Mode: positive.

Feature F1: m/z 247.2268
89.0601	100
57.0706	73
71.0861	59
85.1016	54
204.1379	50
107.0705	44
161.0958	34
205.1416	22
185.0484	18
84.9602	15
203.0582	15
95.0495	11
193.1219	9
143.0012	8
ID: Tentatively 2-(2-decoxyethoxy)ethanol, CCCCCCCCCCOCCOCCO or a related isomer (C14H30O3, [M+H]+). Class: Organooxygen compounds. RT 2850 s.
Peaks:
107.0705: C4H11O3+ (C10H20 lost)
85.1016: C6H13+ (C8H18O3 lost)
71.0861: C5H11+ (C9H20O3 lost)
57.0706: C4H9+ (C10H22O3 lost)
Candidates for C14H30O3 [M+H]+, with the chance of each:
2-(2-decoxyethoxy)ethanol, CCCCCCCCCCOCCOCCO, p=32%
other, p=68%

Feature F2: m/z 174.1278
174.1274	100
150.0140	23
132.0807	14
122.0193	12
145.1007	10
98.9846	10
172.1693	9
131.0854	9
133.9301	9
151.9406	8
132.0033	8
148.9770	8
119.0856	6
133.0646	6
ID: Ion formula probably C12H16N+. The call may need more than this one scan. RT 2851 s.

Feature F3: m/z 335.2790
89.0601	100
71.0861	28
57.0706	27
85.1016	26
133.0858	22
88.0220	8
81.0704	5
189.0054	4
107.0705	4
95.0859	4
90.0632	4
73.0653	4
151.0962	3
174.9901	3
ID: Tentatively 2-[2-[2-(2-decoxyethoxy)ethoxy]ethoxy]ethanol, CCCCCCCCCCOCCOCCOCCOCCO or a related isomer (C18H38O5, [M+H]+). Class: Organooxygen compounds. RT 2851 s.
Peaks:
107.0705: C4H11O3+
85.1016: C6H13+
81.0704: C6H9+
71.0861: C5H11+
57.0706: C4H9+
Candidates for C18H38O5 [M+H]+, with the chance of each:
2-[2-[2-(2-decoxyethoxy)ethoxy]ethoxy]ethanol, CCCCCCCCCCOCCOCCOCCOCCO, p=67%
other, p=33%

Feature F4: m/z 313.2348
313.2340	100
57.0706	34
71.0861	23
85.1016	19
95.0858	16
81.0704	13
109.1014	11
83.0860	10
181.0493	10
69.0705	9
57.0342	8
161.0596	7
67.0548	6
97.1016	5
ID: Tentatively 2-[2-(2-decoxyethoxy)ethoxy]ethanol, CCCCCCCCCCOCCOCCOCCO or a related isomer (C16H34O4, [M+Na]+). Class: Organooxygen compounds. This ion alone may not settle the call. RT 2851 s.
Peaks:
313.2340: C16H34NaO4+ (precursor)
109.1014: C8H13+
97.1016: C7H13+
95.0858: C7H11+
85.1016: C6H13+
83.0860: C6H11+
81.0704: C6H9+
71.0861: C5H11+
69.0705: C5H9+
67.0548: C5H7+
57.0706: C4H9+
57.0342: C3H5O+

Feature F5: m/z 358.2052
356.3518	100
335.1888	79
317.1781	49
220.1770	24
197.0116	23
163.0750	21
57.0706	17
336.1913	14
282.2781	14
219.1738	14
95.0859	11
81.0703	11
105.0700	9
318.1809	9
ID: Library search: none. Formula: undetermined. Small ions: 105.0700 C8H9+, 95.0859 C7H11+, 81.0703 C6H9+. RT 2851 s.

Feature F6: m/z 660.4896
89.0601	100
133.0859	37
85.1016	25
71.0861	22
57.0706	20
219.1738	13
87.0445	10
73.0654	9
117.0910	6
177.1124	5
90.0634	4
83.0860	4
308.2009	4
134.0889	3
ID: Tentatively CCCCCCCCCCOCCOCCOCCOCCOCCOCCOCCOCCOCCOCCOCCO or a related isomer (C32H66O12, [M+NH4]+). Class: Organooxygen compounds. RT 2852 s.
Peaks:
219.1738: C15H23O+
177.1124: C8H17O4+
133.0859: C6H13O3+
117.0910: C6H13O2+
89.0601: C4H9O2+
87.0445: C4H7O2+
85.1016: C6H13+
83.0860: C6H11+
73.0654: C4H9O+
71.0861: C5H11+
57.0706: C4H9+
Candidates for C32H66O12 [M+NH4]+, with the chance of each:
CCCCCCCCCCOCCOCCOCCOCCOCCOCCOCCOCCOCCOCCOCCO, p=60%
other, p=40%

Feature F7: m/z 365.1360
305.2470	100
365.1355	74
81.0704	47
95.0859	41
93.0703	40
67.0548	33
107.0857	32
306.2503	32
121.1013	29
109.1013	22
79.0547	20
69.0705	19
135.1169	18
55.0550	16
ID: The ion is C20H22NaO5+. This ion alone may not settle the call. RT 2852 s.
Peaks:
365.1355: C20H22NaO5+ (precursor)
135.1169: C10H15+
121.1013: C9H13+
109.1013: C8H13+
107.0857: C8H11+
95.0859: C7H11+
93.0703: C7H9+
81.0704: C6H9+
79.0547: C6H7+
69.0705: C5H9+
67.0548: C5H7+
55.0550: C4H7+

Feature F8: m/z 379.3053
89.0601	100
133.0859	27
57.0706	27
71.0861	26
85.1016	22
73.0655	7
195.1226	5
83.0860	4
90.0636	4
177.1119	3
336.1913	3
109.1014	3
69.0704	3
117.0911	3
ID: Tentatively 2-[2-[2-[2-(2-decoxyethoxy)ethoxy]ethoxy]ethoxy]ethanol, CCCCCCCCCCOCCOCCOCCOCCOCCO or a related isomer (C20H42O6, [M+H]+). RT 2852 s.
Peaks:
195.1226: C8H19O5+ (C12H24O lost)
133.0859: C6H13O3+
89.0601: C4H9O2+
85.1016: C6H13+
83.0860: C6H11+
73.0655: C4H9O+
71.0861: C5H11+
57.0706: C4H9+
Candidates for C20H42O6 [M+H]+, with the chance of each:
2-[2-[2-[2-(2-decoxyethoxy)ethoxy]ethoxy]ethoxy]ethanol, CCCCCCCCCCOCCOCCOCCOCCOCCO, p=61%
CCCCCCC(C)CCOCCOCCOCCOCCOCCO, p=3%
other, p=36%

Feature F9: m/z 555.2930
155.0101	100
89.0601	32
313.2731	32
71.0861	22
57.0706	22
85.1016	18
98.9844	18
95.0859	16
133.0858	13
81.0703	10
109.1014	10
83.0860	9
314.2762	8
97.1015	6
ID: A weak lead: LPI 16:0, C25H49O12P, [M+H-H2O]+. RT 2852 s.
Peaks:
313.2731: C19H37O3+
155.0101: C3H8O5P+
133.0858: C6H13O3+
109.1014: C8H13+
98.9844: H4O4P+
97.1015: C7H13+
95.0859: C7H11+
89.0601: C4H9O2+
85.1016: C6H13+
83.0860: C6H11+
81.0703: C6H9+
71.0861: C5H11+
57.0706: C4H9+

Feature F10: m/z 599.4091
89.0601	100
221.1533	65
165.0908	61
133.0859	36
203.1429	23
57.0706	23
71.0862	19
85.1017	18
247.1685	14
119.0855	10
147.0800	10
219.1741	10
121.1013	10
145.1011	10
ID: Ion formula probably C40H55O4+. RT 2853 s.
Peaks:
221.1533: C14H21O2+
219.1741: C15H23O+
203.1429: C14H19O+
165.0908: C10H13O2+
147.0800: C10H11O+
145.1011: C11H13+
121.1013: C9H13+
119.0855: C9H11+
85.1017: C6H13+
71.0862: C5H11+
57.0706: C4H9+

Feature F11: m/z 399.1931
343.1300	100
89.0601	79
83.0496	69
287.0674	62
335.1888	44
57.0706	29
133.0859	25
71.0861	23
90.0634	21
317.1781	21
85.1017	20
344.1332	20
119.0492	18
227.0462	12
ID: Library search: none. Formula: undetermined. Losses from the precursor: C4H8 to 343.1300. Small ions: 133.0859 C6H13O3+, 89.0601 C4H9O2+, 85.1017 C6H13+, 83.0496 C5H7O+, 71.0861 C5H11+. Commonly read as 133.0859 (polyethylene glycol unit), 89.0601 (polyethylene glycol unit), though other structures fit. RT 2855 s.

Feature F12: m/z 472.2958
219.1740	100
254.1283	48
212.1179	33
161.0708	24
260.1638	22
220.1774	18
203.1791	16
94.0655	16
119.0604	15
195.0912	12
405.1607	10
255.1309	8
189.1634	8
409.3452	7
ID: Likely formula C30H37N3O2 ([M+H]+, ion C30H38N3O2+). Class: Benzene and substituted derivatives. RT 2856 s.
Peaks:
254.1283: C15H16N3O+
219.1740: C15H23O+
212.1179: C13H14N3+
203.1791: C15H23+
195.0912: C13H11N2+
189.1634: C14H21+
161.0708: C9H9N2O+
119.0604: C7H7N2+
94.0655: C6H8N+
Candidates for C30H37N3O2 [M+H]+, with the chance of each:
CC(C)(C)c1cc(CCC(=O)NC(=Nc2ccccc2)Nc2ccccc2)cc(C(C)(C)C)c1O (in silico), p=19%
other, p=81%

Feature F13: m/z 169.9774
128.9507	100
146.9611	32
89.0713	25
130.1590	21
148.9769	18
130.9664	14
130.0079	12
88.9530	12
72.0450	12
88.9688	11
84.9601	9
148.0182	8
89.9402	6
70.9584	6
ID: Likely inorganic or metal-containing ion. RT 2857 s.

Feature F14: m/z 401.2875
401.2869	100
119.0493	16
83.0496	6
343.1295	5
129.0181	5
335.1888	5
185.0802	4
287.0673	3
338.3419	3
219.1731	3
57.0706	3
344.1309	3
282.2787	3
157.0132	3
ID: The ion is C20H42NaO6+. This ion alone may not settle the call. RT 2857 s.

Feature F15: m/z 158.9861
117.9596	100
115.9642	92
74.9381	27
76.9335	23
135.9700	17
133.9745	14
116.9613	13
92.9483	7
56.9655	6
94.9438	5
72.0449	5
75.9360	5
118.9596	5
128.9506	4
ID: Likely inorganic or metal-containing ion. RT 2859 s.

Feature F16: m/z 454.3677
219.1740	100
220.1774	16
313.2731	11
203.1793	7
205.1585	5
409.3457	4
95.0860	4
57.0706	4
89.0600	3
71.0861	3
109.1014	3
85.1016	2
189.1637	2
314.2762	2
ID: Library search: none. Ranked ion formulas (unconfirmed): C30H48NO2+ (score 0.79, explains 71%). If C30H48NO2+: peaks explained: 219.1740 C15H23O+, 205.1585 C14H21O+, 203.1793 C15H23+. RT 2860 s.

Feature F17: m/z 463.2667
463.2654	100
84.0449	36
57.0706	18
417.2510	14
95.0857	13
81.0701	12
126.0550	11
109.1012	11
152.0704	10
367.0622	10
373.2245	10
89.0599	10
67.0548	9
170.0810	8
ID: Likely formula C24H40O7 ([M+Na]+, ion C24H40NaO7+). This ion alone may not settle the call. RT 2862 s.
Peaks:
463.2654: C24H40NaO7+ (precursor)
109.1012: C8H13+
95.0857: C7H11+
81.0701: C6H9+
67.0548: C5H7+
57.0706: C4H9+

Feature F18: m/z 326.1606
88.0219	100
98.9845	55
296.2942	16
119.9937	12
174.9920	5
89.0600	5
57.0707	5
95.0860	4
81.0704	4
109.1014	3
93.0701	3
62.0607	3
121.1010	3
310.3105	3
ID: Likely formula C17H27NOS2 ([M+H]+, ion C17H28NOS2+). RT 2863 s.
Peaks:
119.9937: C3H6NS2+
95.0860: C7H11+
88.0219: C3H6NS+
57.0707: C4H9+
Candidates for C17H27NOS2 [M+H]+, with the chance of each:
CN(C)C(=S)Sc1cc(C(C)(C)C)c(O)c(C(C)(C)C)c1, p=44%
CC1=C(C=CC(=O)CCSC(=S)N(C)C)C(C)(C)CCC1, p=9%
other, p=47%

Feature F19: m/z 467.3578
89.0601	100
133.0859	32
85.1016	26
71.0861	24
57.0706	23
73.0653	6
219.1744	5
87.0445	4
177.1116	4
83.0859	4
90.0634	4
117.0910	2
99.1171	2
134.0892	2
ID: Tentatively CCCCCCCCCCOCCOCCOCCOCCOCCOCCOCCO or a related isomer (C24H50O8, [M+H]+). Class: Organooxygen compounds. RT 2863 s.
Peaks:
219.1744: C15H23O+
177.1116: C8H17O4+
133.0859: C6H13O3+
89.0601: C4H9O2+
87.0445: C4H7O2+
85.1016: C6H13+
73.0653: C4H9O+
71.0861: C5H11+
57.0706: C4H9+
Candidates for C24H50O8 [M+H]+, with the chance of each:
CCCCCCCCCCOCCOCCOCCOCCOCCOCCOCCO, p=56%
other, p=44%

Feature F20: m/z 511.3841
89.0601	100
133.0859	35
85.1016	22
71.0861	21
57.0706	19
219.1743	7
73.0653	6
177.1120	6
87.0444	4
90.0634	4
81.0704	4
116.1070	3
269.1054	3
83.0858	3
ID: Tentatively CCCCCCCCCCOCCOCCOCCOCCOCCOCCOCCOCCO or a related isomer (C26H54O9, [M+H]+). Class: Organooxygen compounds. RT 2863 s.
Peaks:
219.1743: C15H23O+
177.1120: C8H17O4+
133.0859: C6H13O3+
89.0601: C4H9O2+
87.0444: C4H7O2+
85.1016: C6H13+
73.0653: C4H9O+
71.0861: C5H11+
57.0706: C4H9+
Candidates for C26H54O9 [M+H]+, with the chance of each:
CCCCCCCCCCOCCOCCOCCOCCOCCOCCOCCOCCO, p=60%
other, p=40%

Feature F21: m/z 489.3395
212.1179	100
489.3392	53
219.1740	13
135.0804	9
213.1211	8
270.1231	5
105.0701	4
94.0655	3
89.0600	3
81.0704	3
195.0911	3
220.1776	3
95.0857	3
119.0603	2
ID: Tentatively CCCCCCCCCCOCCOCCOCCOCCOCCOCCOCCO or a related isomer (C24H50O8, [M+Na]+). This ion alone may not settle the call. RT 2865 s.
Peaks:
489.3392: C24H50NaO8+ (precursor)
219.1740: C15H23O+
135.0804: C9H11O+
105.0701: C8H9+

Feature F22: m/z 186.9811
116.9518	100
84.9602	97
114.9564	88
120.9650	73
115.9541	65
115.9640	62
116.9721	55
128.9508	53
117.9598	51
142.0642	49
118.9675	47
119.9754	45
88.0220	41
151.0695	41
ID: Likely inorganic or metal-containing ion. RT 2866 s.

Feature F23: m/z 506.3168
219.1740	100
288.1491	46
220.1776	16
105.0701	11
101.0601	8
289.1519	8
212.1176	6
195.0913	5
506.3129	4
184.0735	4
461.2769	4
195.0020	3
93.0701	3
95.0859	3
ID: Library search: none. Formula: undetermined. Small ions: 105.0701 C8H9+, 101.0601 C5H9O2+. RT 2866 s.

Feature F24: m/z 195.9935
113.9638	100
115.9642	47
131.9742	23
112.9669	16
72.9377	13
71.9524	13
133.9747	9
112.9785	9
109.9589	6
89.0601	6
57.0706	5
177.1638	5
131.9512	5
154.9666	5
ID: Likely inorganic or metal-containing ion. RT 2866 s.

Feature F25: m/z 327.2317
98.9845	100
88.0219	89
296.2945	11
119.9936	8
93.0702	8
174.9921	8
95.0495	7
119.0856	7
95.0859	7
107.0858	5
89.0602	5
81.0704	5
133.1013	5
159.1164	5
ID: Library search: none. Formula: undetermined. Small ions: 119.0856 C9H11+, 107.0858 C8H11+, 95.0859 C7H11+, 95.0495 C6H7O+, 93.0702 C7H9+, 89.0602 C4H9O2+, 81.0704 C6H9+. RT 2867 s.

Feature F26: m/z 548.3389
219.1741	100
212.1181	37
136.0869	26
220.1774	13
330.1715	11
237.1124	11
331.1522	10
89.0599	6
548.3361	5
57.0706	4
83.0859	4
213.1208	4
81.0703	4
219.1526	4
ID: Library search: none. Formula: undetermined. Small ions: 136.0869 C7H10N3+, 89.0599 C4H9O2+. RT 2867 s.

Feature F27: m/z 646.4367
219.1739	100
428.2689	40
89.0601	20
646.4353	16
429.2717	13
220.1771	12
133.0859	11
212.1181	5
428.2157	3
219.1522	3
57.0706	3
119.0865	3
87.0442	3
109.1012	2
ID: Ion formula probably C30H64NO13+. The call may need more than this one scan. RT 2869 s.
Peaks:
646.4353: C30H64NO13+ (precursor)
219.1739: C15H23O+
133.0859: C6H13O3+
89.0601: C4H9O2+
Candidates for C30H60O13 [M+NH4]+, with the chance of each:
CCCCCCCC(=O)OCCOCCOCCOCCOCCOCCOCCOCCOCCOCCOCCO, p=38%
CCCCC(CC)C(=O)OCCOCCOCCOCCOCCOCCOCCOCCOCCOCCOCCO, p=4%
other, p=58%

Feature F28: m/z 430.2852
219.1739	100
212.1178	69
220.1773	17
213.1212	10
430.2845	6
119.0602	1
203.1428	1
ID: Ion formula probably C28H36N3O+. RT 2869 s.
Peaks:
430.2845: C28H36N3O+ (precursor)
219.1739: C15H23O+
212.1178: C13H14N3+
Candidates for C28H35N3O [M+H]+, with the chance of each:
CC(C)(C)c1cc(CNC(=Nc2ccccc2)Nc2ccccc2)cc(C(C)(C)C)c1O (in silico), p=13%
other, p=87%

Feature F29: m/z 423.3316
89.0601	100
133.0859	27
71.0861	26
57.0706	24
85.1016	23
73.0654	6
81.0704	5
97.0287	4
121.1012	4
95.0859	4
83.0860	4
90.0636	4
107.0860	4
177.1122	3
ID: Tentatively CCCCCCCCCCOCCOCCOCCOCCOCCOCCO or a related isomer (C22H46O7, [M+H]+). Class: Organooxygen compounds. RT 2869 s.
Peaks:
133.0859: C6H13O3+
121.1012: C9H13+
97.0287: C5H5O2+
95.0859: C7H11+
89.0601: C4H9O2+
85.1016: C6H13+
81.0704: C6H9+
73.0654: C4H9O+
71.0861: C5H11+
57.0706: C4H9+
Candidates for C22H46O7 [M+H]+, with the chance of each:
CCCCCCCCCCOCCOCCOCCOCCOCCOCCO, p=57%
other, p=43%

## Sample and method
Organism or sample type: Nelumbo nucifera
Acquired on: Q Exactive
Study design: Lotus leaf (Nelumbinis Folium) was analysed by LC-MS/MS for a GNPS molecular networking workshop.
Method: Q Exactive
Material: leaf
Title: Workshop molecular network
Keywords: Lotus leaf (Nelumbinis Folium), GNPS
